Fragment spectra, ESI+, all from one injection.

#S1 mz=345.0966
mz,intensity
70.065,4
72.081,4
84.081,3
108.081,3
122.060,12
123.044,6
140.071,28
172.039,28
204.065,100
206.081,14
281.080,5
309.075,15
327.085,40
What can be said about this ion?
Ion formula C18H17O7+; adduct and structure open. A better scan would help confirm this. Much of the strong signal is not assigned to this ion. RT = 2.7 min

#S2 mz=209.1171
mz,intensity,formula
67.055,9,C5H7+ (loss of C7H10O3)
79.054,9,C6H7+ (loss of C6H10O3)
91.054,5,C7H7+ (loss of C5H10O3)
93.070,10,C7H9+ (loss of C5H8O3)
107.086,14,C8H11+ (loss of C4H6O3)
119.085,6,C9H11+ (loss of C3H6O3)
121.101,39,C9H13+ (loss of C3H4O3)
129.070,6,C10H9+ (loss of C2H8O3)
131.085,46,C10H11+ (loss of C2H6O3)
135.117,39,C10H15+ (loss of C2H2O3)
145.101,60,C11H13+ (loss of CH2O2 + H2O)
147.080,10,C10H11O+ (loss of C2H6O2)
149.096,100,C10H13O+ (loss of C2H4O2)
163.112,53,C11H15O+ (loss of CH2O2)
167.106,20,C10H15O2+ (loss of C2H2O)
173.096,7,C12H13O+ (loss of 2 H2O)
191.106,48,C12H15O2+ (loss of H2O)
209.117,47,C12H17O3+ (precursor)
Which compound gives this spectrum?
[M+H-H2O]+ of C12H18O4; a weak lead is 12-hydroxyjasmonic acid, O=C(O)CC1CCC(=O)C1CC=CCCO or something close to it. (p = 0.63). RT = 2.7 min.
Candidates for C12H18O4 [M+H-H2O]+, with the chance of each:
0.22 12-hydroxyjasmonic acid, O=C(O)CC1CCC(=O)C1CC=CCCO
0.06 4'-hydroxyjasmonic acid, CC(O)C=CCC1C(=O)CCC1CC(=O)O
0.72 other

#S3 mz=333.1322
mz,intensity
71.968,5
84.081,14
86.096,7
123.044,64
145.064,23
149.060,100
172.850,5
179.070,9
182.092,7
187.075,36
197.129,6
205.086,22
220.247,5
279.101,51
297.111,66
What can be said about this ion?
Precursor loses 2 H2O to 297.111, 3 H2O to 279.101, C6H10O4 to 187.075. Low-mass fragments fit 123.044 C7H7O2+, 86.096 C5H12N+, 84.081 C5H10N+. RT = 2.7 min

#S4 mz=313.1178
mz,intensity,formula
118.065,3,
123.044,4,
126.055,100,C6H8NO2+ (loss of C11H9NO2)
130.065,6,C9H8N+ (loss of C8H9NO4)
136.039,6,C7H6NO2+ (loss of C10H11NO2)
138.055,14,C7H8NO2+ (loss of C10H9NO2)
144.080,5,C10H10N+ (loss of C7H7NO4)
146.060,25,C9H8NO+ (loss of C8H9NO3)
166.050,2,
170.060,8,C11H8NO+ (loss of C6H9NO3)
182.045,3,
184.060,32,C8H10NO4+ (loss of C9H7N)
188.070,35,C11H10NO2+ (loss of C6H7NO2)
267.112,3,
295.096,4,
313.118,62,C17H17N2O4+ (precursor)
Identity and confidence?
Tentatively Calipyridone C, Cc1cc(O)cc(=O)n1C(Cc1c[nH]c2ccccc12)C(=O)O (C17H16N2O4, [M+H]+). (p = 0.52). RT = 2.7 min.
Candidates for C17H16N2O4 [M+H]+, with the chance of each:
0.52 Calipyridone C, Cc1cc(O)cc(=O)n1C(Cc1c[nH]c2ccccc12)C(=O)O
0.48 other

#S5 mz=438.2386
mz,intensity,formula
70.065,7,C4H8N+
72.081,38,C4H10N+
84.081,9,C5H10N+
91.911,7,
107.049,40,C7H7O+
141.844,6,
155.118,28,C8H15N2O+
172.145,6,C8H18N3O+
224.888,7,
317.191,7,C23H25O+ (loss of C2H7N3O3)
330.241,8,
343.976,6,
350.139,64,C21H20NO4+ (loss of C4H12N2)
438.238,100,C25H32N3O4+ (precursor)
Annotation?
[M+H]+ of C25H31N3O4; a weak lead is Lunarine, O=C1CCC23C=CC(=O)NCCCCNCCCNC(=O)C=Cc4ccc(c2c4)OC3C1 or something close to it. A better scan would help confirm this. (p = 0.53). RT = 2.8 min.
Candidates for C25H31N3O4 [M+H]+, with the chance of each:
0.27 Lunarine, O=C1CCC23C=CC(=O)NCCCCNCCCNC(=O)C=Cc4ccc(c2c4)OC3C1
0.08 O=C1CCC23C=CC(=O)NCCCNCCCCNC(=O)C=Cc4ccc(c2c4)OC3C1
0.65 other

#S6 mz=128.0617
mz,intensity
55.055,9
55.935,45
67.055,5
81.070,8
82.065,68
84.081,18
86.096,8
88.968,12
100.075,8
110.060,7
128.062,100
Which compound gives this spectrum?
Likely inorganic or metal-containing ion. A better scan would help confirm this. (p = 0.78). RT = 2.7 min

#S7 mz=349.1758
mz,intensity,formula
55.055,4,C4H7+
84.081,4,C5H10N+
91.915,2,
101.060,3,C5H9O2+
114.066,33,
129.138,3,C7H17N2+
140.143,2,C9H18N+
148.117,2,
155.139,2,
249.124,30,C13H17N2O3+ (loss of C5H8O2)
330.230,2,
349.176,100,C18H25N2O5+ (precursor)
Best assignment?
Best ion formula, uncertain: C18H25N2O5+. A better scan would help confirm this. (p = 0.89). RT = 2.7 min.
Candidates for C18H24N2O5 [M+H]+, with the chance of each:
0.19 Enalaprilat, CC(NC(CCc1ccccc1)C(=O)O)C(=O)N1CCCC1C(=O)O
0.05 Funebrine, CC1OC(=O)C(N=Cc2ccc(CO)n2C2C(=O)OC(C)C2C)C1C
0.76 other

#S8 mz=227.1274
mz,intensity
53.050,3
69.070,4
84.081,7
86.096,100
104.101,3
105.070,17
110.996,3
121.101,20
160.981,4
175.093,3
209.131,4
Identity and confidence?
Low-mass fragments fit 121.101 C9H13+, 105.070 C8H9+, 86.096 C5H12N+, 84.081 C5H10N+. Commonly read as 86.096 (leucine or isoleucine immonium), though other structures fit. RT = 2.7 min

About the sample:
Organism or sample type: Mus musculus
Instrument: Q Exactive
Study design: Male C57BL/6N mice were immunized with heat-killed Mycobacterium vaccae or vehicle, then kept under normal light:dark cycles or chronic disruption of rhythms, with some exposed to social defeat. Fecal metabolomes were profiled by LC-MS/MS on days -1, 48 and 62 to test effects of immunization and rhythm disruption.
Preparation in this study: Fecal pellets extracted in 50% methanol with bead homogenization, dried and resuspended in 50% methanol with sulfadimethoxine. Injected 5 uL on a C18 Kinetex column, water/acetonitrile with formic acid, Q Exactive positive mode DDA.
Time: day 48
Treatment: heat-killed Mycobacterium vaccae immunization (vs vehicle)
Material: feces
Setting: normal light:dark cycle
Method: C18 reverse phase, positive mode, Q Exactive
Strain: C57BL/6N
Social defeat: SHC
Latitude and longitude as deposited: 40.10 N, 107.25 W
Project: ONR Primary - Stool
Keywords: GNPS, stool, sleep, metabolomics
